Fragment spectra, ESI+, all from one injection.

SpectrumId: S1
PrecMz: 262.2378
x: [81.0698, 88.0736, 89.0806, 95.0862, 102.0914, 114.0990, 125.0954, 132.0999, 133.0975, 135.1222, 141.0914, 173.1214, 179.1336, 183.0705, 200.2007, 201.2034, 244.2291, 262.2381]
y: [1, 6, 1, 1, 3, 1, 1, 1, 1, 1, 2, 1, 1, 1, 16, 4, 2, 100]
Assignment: Ion C14H32NO3+, likely [M+H]+ of C14H31NO3; structure open. A better scan would help confirm this. Estimated probability 0.80. Observed at 168 s.
Fragment ions: 81.0698 C6H9+ | 95.0862 C7H11+ | 102.0914 C5H12NO+ | 125.0954 C8H13O+ | 141.0914 C8H13O2+ | 200.2007 C12H26NO+ | 262.2381 precursor
Ranked candidates for C14H31NO3 [M+H]+: 42% 2-[2-(2-hydroxyethoxy)ethyl-octylamino]ethanol, CCCCCCCCN(CCO)CCOCCO | 58% other

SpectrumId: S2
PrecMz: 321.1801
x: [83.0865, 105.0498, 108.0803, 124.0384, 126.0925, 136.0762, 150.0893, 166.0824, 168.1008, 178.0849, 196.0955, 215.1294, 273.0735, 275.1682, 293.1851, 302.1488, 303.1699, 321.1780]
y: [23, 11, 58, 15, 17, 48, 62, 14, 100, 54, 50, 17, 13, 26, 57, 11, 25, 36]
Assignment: Ion C17H25N2O4+, likely [M+H]+ of C17H24N2O4; structure open. A better scan would help confirm this. Estimated probability 0.90. Observed at 170 s.
Fragment ions: 108.0803 C7H10N+ | 124.0384 C6H6NO2+ | 136.0762 C8H10NO+ | 168.1008 C9H14NO2+ | 178.0849 C10H12NO2+ | 196.0955 C10H14NO3+ | 215.1294 C14H17NO+• | 293.1851 C16H25N2O3+ | 303.1699 C17H23N2O3+ | 321.1780 precursor

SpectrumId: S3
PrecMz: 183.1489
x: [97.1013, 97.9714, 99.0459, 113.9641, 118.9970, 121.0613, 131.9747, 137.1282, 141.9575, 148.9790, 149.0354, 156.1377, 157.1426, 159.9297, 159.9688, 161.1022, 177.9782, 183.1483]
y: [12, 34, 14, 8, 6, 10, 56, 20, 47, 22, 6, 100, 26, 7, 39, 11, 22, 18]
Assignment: Ion C10H19N2O+, likely [M+H]+ of C10H18N2O; structure open. Some main peaks are unassigned, so the spectrum may be mixed. Observed at 170 s.

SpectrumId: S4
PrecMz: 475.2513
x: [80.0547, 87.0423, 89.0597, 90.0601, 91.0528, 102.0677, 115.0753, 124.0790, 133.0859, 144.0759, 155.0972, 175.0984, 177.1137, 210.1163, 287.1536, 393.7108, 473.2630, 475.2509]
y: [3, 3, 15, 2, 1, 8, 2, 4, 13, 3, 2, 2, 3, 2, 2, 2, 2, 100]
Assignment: Ion C21H40NaO10+, likely [M+Na]+ of C21H40O10; structure open. Another ion of the same compound would help confirm this. Estimated probability 0.77. Observed at 173 s.
Fragment ions: 89.0597 C4H9O2+ | 115.0753 C6H11O2+ | 133.0859 C6H13O3+ | 475.2509 precursor

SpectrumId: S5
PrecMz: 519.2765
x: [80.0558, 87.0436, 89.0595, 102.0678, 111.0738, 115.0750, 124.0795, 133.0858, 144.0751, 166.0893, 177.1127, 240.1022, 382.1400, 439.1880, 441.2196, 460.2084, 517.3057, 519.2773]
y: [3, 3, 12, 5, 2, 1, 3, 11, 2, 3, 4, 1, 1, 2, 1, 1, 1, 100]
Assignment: Ion C23H44NaO11+, likely [M+Na]+ of C23H44O11; structure open. Another ion of the same compound would help confirm this. Estimated probability 0.87. Observed at 173 s.
Fragment ions: 87.0436 C4H7O2+ | 89.0595 C4H9O2+ | 115.0750 C6H11O2+ | 133.0858 C6H13O3+ | 177.1127 C8H17O4+ | 519.2773 precursor

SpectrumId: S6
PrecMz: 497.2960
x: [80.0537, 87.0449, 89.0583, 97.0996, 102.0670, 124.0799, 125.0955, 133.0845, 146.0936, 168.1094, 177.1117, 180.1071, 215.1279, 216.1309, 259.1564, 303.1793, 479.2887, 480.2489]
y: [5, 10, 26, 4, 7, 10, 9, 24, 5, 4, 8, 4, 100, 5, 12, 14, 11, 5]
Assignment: Ion C23H45O11+, likely [M+H]+ of C23H44O11; structure open. A better scan would help confirm this. Estimated probability 0.86. Observed at 174 s.
Fragment ions: 125.0955 C8H13O+ | 177.1117 C8H17O4+ | 215.1279 C11H19O4+ | 303.1793 C15H27O6+
Ranked candidates for C23H44O11 [M+H]+: 14% O=C(O)CCCCCCCC(=O)OCCOCCOCCOCCOCCOCCOCCO (in silico) | 86% other

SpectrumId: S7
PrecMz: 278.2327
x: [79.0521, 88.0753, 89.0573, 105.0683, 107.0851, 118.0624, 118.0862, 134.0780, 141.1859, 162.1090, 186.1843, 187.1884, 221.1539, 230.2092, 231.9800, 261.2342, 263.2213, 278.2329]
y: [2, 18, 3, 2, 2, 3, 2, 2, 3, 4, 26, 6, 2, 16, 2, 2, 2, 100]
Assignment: By mass alone: 118.0862 C5H12NO2+, 88.0753 C4H10NO+. No confident formula. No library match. Observed at 175 s.

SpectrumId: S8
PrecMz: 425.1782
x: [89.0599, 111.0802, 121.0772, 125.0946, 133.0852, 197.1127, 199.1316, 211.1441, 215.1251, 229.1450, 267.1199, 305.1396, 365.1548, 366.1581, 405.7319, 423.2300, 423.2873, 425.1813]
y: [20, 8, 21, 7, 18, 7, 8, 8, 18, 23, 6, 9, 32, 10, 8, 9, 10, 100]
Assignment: By mass alone: 111.0802 C7H11O+, 89.0599 C4H9O2+. No confident formula. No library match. Observed at 178 s.

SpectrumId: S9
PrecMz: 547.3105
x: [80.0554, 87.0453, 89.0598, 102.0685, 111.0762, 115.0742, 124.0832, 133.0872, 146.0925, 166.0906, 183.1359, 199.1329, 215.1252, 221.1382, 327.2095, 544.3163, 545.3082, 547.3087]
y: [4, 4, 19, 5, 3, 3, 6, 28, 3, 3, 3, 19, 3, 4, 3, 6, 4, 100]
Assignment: Tentative composition C27H47O11+. Observed at 179 s.

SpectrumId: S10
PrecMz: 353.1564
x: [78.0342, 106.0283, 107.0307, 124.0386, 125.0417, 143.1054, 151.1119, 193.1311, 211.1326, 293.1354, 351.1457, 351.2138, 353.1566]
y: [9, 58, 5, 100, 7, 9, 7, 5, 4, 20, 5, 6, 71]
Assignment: Tentative composition C16H26NaO7+. A better scan would help confirm this. Some main peaks are unassigned, so the spectrum may be mixed. Observed at 182 s.

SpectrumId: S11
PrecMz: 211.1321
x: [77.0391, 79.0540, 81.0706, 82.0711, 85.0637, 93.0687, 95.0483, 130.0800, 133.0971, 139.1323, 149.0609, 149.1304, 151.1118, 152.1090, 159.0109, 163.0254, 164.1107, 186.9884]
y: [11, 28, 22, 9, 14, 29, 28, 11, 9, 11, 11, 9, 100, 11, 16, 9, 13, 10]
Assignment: Ion C12H19O3+, likely [M+H]+ of C12H18O3; structure open. Estimated probability 0.80. Observed at 182 s.
Fragment ions: 77.0391 C6H5+ | 79.0540 C6H7+ | 81.0706 C6H9+ | 85.0637 C5H9O+ | 93.0687 C7H9+ | 95.0483 C6H7O+ | 151.1118 C10H15O+
Ranked candidates for C12H18O3 [M+H]+: 8% Jasmonic acid, CCC=CCC1C(=O)CCC1CC(=O)O | 4% (3-oxo-2-pent-4-enylcyclopentyl) acetate, C=CCCCC1C(=O)CCC1OC(C)=O | 3% [2-(3-methylbut-2-enyl)-3-oxocyclopentyl] acetate, CC(=O)OC1CCC(=O)C1CC=C(C)C | 85% other

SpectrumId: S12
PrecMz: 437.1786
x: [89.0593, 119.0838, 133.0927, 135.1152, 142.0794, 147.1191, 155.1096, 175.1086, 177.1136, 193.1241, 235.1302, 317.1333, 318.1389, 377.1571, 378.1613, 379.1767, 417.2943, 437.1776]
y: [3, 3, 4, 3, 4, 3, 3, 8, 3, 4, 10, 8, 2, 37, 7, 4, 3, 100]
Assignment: Ion C20H30NaO9+, likely [M+Na]+ of C20H30O9; structure open. Class: Carboxylic acids and derivatives. A better scan would help confirm this. Estimated probability 0.93. Observed at 182 s.
Fragment ions: 89.0593 C4H9O2+ | 175.1086 C10H16NaO+ | 235.1302 C12H20NaO3+ | 377.1571 C18H26NaO7+ | 437.1776 precursor
Ranked candidates for C20H30O9 [M+Na]+: 10% C=C(CCOC(C)=O)CC1CC(OC(C)=O)C(OC(C)=O)C(CCOC(C)=O)O1 | 8% CC(=O)OC(C)CC(CC(CC1CC2CC(CC(=O)O2)O1)OC(C)=O)OC(C)=O (in silico) | 5% CC(=O)OC(C)CC(CC(CC1CC(OC(C)=O)C=CO1)OC(C)=O)OC(C)=O (in silico) | 3% C=CC(CC(COC(C)=O)OC(C)=O)OC(C=C)CC(COC(C)=O)OC(C)=O | 74% other

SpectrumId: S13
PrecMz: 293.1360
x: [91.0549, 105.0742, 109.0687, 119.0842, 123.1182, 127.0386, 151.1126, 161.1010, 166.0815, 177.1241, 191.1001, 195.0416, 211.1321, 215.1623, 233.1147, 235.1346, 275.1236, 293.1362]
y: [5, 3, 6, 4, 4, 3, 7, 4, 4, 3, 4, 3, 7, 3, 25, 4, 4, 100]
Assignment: Tentative composition C14H22NaO5+. Observed at 183 s.

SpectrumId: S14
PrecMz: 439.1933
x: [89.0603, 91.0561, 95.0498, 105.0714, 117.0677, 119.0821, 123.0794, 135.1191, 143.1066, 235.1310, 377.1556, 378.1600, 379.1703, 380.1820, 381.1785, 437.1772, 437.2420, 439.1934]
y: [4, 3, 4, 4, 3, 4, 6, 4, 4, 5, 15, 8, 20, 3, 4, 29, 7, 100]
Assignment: Tentative composition C20H32NaO9+. Estimated probability 0.83. Observed at 186 s.
Fragment ions: 89.0603 C4H9O2+ | 95.0498 C6H7O+ | 123.0794 C8H11O+ | 143.1066 C8H15O2+ | 235.1310 C12H20NaO3+ | 377.1556 C18H26NaO7+ | 379.1703 C18H28NaO7+ | 380.1820 C20H28O7+• | 439.1934 precursor

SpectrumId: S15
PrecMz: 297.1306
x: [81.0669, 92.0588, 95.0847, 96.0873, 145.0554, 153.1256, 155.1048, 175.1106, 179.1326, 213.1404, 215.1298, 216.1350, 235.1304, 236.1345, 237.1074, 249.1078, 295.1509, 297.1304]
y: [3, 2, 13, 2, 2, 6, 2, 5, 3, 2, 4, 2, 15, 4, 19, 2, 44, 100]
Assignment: Composition C13H22NaO6+; not identified further. A better scan would help confirm this. Observed at 187 s.

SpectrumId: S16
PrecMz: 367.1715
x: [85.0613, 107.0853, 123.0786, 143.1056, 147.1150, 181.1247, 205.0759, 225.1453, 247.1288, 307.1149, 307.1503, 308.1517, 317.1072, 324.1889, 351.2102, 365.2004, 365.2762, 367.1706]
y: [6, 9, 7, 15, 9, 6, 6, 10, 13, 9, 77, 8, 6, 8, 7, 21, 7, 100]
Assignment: Tentative composition C17H28NaO7+. A better scan would help confirm this. Estimated probability 0.80. Observed at 188 s.
Fragment ions: 107.0853 C8H11+ | 123.0786 C6H12NaO+ | 143.1056 C8H15O2+ | 225.1453 C11H22NaO3+ | 307.1149 C14H20NaO6+ | 307.1503 C15H24NaO5+ | 367.1706 precursor

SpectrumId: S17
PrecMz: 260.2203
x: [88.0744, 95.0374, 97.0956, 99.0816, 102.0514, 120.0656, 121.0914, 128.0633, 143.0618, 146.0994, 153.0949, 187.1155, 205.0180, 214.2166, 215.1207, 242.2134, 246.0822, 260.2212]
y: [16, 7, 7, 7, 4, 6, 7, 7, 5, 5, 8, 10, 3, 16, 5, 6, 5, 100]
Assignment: Tentative composition C14H30NO3+. A better scan would help confirm this. Observed at 188 s.

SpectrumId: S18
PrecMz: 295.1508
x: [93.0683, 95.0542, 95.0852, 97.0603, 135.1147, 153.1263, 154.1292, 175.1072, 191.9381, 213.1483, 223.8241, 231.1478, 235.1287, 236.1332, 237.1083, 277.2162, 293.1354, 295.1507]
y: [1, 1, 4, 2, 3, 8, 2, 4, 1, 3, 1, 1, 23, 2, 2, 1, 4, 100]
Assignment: Tentative composition C14H24NaO5+. A better scan would help confirm this. Observed at 189 s.

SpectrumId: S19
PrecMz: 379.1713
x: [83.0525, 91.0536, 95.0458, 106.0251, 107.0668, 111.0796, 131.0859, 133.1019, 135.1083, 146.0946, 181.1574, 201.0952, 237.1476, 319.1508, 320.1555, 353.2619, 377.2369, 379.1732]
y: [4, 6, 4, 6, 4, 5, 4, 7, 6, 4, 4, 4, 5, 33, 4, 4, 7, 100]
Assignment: Tentative composition C18H28NaO7+. A better scan would help confirm this. Estimated probability 0.81. Observed at 192 s.
Fragment ions: 91.0536 C7H7+ | 95.0458 C4H8NaO+ | 111.0796 C7H11O+ | 131.0859 C10H11+ | 133.1019 C10H13+ | 181.1574 C12H21O+ | 237.1476 C14H21O3+ | 319.1508 C16H24NaO5+ | 379.1732 precursor

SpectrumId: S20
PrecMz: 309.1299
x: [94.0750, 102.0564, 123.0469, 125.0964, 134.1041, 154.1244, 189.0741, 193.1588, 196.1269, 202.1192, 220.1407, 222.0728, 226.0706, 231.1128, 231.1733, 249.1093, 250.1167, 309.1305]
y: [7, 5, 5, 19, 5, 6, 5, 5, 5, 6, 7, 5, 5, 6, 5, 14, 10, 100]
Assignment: Tentative composition C14H22NaO6+. A better scan would help confirm this. Observed at 196 s.

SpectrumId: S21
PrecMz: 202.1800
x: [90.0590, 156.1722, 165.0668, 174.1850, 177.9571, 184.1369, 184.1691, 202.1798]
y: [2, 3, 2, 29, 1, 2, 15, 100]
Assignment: Ion C11H24NO2+, likely [M+H]+ of C11H23NO2; structure open. A better scan would help confirm this. Estimated probability 0.84. Observed at 197 s.
Fragment ions: 174.1850 C10H24NO+ | 184.1691 C11H22NO+ | 202.1798 precursor

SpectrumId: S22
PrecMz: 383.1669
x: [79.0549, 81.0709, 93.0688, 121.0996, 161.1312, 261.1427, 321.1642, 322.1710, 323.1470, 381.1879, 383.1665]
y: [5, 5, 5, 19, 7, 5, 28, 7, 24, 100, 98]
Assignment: Composition C17H28NaO8+; not identified further. A better scan would help confirm this. Observed at 197 s.

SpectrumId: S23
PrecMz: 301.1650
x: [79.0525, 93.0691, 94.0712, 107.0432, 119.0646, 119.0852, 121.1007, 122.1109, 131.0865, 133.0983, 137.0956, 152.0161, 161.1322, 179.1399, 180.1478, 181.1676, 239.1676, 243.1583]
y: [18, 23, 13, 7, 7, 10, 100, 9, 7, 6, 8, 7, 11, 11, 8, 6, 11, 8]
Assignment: Composition C15H25O6+; not identified further. A better scan would help confirm this. Estimated probability 0.90. Observed at 197 s.
Fragment ions: 93.0691 C7H9+ | 119.0852 C9H11+ | 121.1007 C9H13+ | 137.0956 C9H13O+ | 161.1322 C12H17+ | 243.1583 C13H23O4+

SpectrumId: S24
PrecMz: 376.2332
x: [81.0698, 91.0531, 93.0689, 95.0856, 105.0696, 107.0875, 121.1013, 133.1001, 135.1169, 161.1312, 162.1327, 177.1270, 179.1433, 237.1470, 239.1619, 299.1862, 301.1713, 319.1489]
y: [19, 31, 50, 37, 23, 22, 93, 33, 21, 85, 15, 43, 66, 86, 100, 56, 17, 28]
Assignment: Tentative composition C18H34NO7+. Estimated probability 0.68. Observed at 198 s.
Fragment ions: 81.0698 C6H9+ | 91.0531 C7H7+ | 93.0689 C7H9+ | 95.0856 C7H11+ | 105.0696 C8H9+ | 121.1013 C9H13+ | 133.1001 C10H13+ | 135.1169 C10H15+ | 161.1312 C12H17+ | 177.1270 C12H17O+ | 179.1433 C12H19O+

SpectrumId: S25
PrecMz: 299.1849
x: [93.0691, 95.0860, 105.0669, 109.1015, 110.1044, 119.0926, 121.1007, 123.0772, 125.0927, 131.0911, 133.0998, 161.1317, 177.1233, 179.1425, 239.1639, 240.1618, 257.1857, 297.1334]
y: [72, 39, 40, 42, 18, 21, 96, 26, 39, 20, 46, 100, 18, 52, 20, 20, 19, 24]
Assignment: Composition C16H27O5+; not identified further. Observed at 199 s.

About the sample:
Source: Homo sapiens
Instrument: maXis
Study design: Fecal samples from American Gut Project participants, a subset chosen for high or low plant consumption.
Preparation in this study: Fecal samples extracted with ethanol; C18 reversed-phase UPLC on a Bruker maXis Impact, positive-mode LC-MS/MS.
Run details: method: C18 RP-UPLC, Bruker maXis Impact, positive mode; extract: ethanol; material: feces
Data set: AGP high/low plant consumption subset
Repository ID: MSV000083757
